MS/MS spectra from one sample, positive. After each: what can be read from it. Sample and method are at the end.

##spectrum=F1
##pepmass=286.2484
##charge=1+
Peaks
[286.249 696] "C15H32N3O2+ (precursor)"
[264.017 46]
[188.068 49]
[142.123 50] "C8H16NO+"
[128.107 999] "C7H14NO+"
[116.071 101] "C5H10NO2+"
[100.076 41] "C5H10NO+"
[86.096 110] "C5H12N+"
[84.081 42] "C5H10N+"
[70.065 100] "C4H8N+"
$$$$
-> C15H32N3O2+; most likely C15H31N3O2 as [M+H]+. No structure assigned. (p = 0.85). Observed at 118 s.
Chance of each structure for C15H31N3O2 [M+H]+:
CCCC(=O)NCCCCNCCCNC(=O)CCC (in silico): 0.09
CC(C)C(=O)NCCCCNCCCNC(=O)C(C)C (in silico): 0.06
none of these: 0.85

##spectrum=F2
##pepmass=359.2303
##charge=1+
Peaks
[341.218 253] "C16H29N4O4+ (loss of H2O)"
[323.197 206]
[200.139 190] "C9H18N3O2+"
[183.113 599] "C9H15N2O2+"
[182.129 535] "C9H16N3O+"
[164.107 251] "C10H14NO+"
[132.102 624] "C6H14NO2+"
[86.097 999] "C5H12N+"
[72.081 592] "C4H10N+"
[70.066 263] "C4H8N+"
$$$$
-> Tentatively Gln-Val-Leu, CC(C)CC(NC(=O)C(NC(=O)C(N)CCC(N)=O)C(C)C)C(=O)O or a related isomer (C16H30N4O5, [M+H]+). (p = 0.51). Observed at 120 s.
Chance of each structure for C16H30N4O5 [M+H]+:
Gln-Val-Leu, CC(C)CC(NC(=O)C(NC(=O)C(N)CCC(N)=O)C(C)C)C(=O)O: 0.33
Gln-Val-Ile, CCC(C)C(NC(=O)C(NC(=O)C(N)CCC(N)=O)C(C)C)C(=O)O: 0.12
none of these: 0.55

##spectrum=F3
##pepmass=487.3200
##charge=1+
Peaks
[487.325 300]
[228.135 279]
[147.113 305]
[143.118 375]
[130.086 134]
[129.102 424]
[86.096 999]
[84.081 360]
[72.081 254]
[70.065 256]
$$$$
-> Ranked ion formulas (unconfirmed): C25H47N2O5S+ (score 0.52, explains 83%). If C25H47N2O5S+: fragment formulas: 147.113 C6H15N2O2+, 143.118 C7H15N2O+, 130.086 C6H12NO2+, 129.102 C6H13N2O+, 86.096 C5H12N+, 84.081 C5H10N+, 72.081 C4H10N+, 70.065 C4H8N+. Observed at 123 s.

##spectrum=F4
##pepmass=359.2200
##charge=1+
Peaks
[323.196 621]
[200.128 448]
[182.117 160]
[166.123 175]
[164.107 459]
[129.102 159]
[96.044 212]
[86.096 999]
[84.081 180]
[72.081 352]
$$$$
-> Low-mass fragments fit 166.123 C10H16NO+, 164.107 C10H14NO+, 129.102 C6H13N2O+, 96.044 C5H6NO+, 86.096 C5H12N+, 84.081 C5H10N+, 72.081 C4H10N+. Commonly read as 86.096 (leucine or isoleucine immonium), 84.081 (lysine or pipecolate immonium), though other structures fit. Observed at 127 s.

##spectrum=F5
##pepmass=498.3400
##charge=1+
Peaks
[498.342 576] "C23H44N7O5+ (precursor)"
[385.257 80]
[270.191 192] "C12H24N5O2+"
[253.165 999] "C12H21N4O2+"
[229.155 315] "C11H21N2O3+"
[211.144 116] "C11H19N2O2+"
[110.071 189] "C5H8N3+"
[86.097 251] "C5H12N+"
[72.081 106] "C4H10N+"
[70.065 550] "C4H8N+"
$$$$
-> Best ion formula, uncertain: C23H44N7O5+. (p = 0.55). Observed at 132 s.

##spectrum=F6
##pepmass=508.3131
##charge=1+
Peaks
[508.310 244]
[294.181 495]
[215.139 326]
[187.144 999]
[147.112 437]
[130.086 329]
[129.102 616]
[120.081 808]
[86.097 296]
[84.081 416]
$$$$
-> Low-mass fragments fit 147.112 C6H15N2O2+, 130.086 C6H12NO2+, 129.102 C6H13N2O+, 120.081 C8H10N+, 86.097 C5H12N+, 84.081 C5H10N+. Commonly read as 120.081 (phenylalanine immonium), 86.097 (leucine or isoleucine immonium), 84.081 (lysine or pipecolate immonium), though other structures fit. Observed at 132 s.

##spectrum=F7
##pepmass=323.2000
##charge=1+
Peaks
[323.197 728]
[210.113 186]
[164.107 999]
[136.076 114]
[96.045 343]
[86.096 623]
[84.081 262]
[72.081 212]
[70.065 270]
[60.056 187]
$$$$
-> Low-mass fragments fit 96.045 C5H6NO+, 86.096 C5H12N+, 84.081 C5H10N+, 72.081 C4H10N+, 70.065 C4H8N+. Commonly read as 86.096 (leucine or isoleucine immonium), 84.081 (lysine or pipecolate immonium), 70.065 (proline immonium), though other structures fit. Observed at 137 s.

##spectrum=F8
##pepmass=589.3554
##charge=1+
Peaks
[589.354 256] "C26H49N6O9+ (precursor)"
[312.155 237] "C14H22N3O5+"
[260.197 224] "C12H26N3O3+"
[229.118 277] "C10H17N2O4+"
[201.123 999] "C9H17N2O3+"
[147.113 497] "C6H15N2O2+"
[130.086 327] "C6H12NO2+"
[129.102 410] "C6H13N2O+"
[86.097 816] "C5H12N+"
[84.081 420] "C5H10N+"
$$$$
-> C26H49N6O9+; most likely C26H48N6O9 as [M+H]+. No structure assigned. (p = 0.72). Observed at 139 s.
Chance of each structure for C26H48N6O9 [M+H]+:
CCC(C)C(NC(=O)C(N)C(C)O)C(=O)NC(CC(C)C)C(=O)NC(CC(=O)O)C(=O)NC(CCCCN)C(=O)O: 0.22
none of these: 0.78

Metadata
Source: Mus musculus
Acquired on: Q Exactive
Preparation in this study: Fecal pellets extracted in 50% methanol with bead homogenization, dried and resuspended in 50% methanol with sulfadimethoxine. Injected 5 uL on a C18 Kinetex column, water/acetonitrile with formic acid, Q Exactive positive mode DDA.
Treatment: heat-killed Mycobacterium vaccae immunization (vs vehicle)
Time: day 48
Method: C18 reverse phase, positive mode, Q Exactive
Setting: normal light:dark cycle
Latitude and longitude as deposited: 40.10 N, 107.25 W
Social defeat: SHC
Material: feces
Strain: C57BL/6N
Project: ONR Primary - Stool
Keywords: GNPS, stool, sleep, metabolomics
MassIVE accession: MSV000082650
